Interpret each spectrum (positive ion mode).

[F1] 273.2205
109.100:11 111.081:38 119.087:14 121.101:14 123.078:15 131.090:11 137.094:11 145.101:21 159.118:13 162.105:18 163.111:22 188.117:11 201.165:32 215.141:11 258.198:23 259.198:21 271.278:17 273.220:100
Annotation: The ion is C19H29O+. Retention 6.8 min.

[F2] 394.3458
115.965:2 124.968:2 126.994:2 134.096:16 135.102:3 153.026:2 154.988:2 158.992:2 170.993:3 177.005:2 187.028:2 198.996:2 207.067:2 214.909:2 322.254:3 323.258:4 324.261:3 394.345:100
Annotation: [M+H]+ of C28H43N; a weak lead is DODPA, CC(C)(C)CC(C)(C)c1ccc(Nc2ccc(C(C)(C)CC(C)(C)C)cc2)cc1 or something close to it. Retention 7.1 min.

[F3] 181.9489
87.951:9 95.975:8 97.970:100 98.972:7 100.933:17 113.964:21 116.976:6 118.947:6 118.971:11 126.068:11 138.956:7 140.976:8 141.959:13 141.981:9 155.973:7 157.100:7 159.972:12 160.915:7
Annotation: Likely inorganic or metal-containing ion. Retention 9.2 min.

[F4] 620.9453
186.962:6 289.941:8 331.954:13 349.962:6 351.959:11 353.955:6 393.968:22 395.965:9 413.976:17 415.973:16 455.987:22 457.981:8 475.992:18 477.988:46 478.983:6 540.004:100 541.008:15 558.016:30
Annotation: Likely inorganic or metal-containing ion. Retention 17.7 min.

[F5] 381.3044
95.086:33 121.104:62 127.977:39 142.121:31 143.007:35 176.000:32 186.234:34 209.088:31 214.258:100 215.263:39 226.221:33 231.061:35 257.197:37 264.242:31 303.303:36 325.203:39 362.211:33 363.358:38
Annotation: Unknown. Retention 18.9 min.

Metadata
Mass spectrometer: maXis
Run type: blank
Method: organic extract, maXis
Data set: Human dataset
Accession: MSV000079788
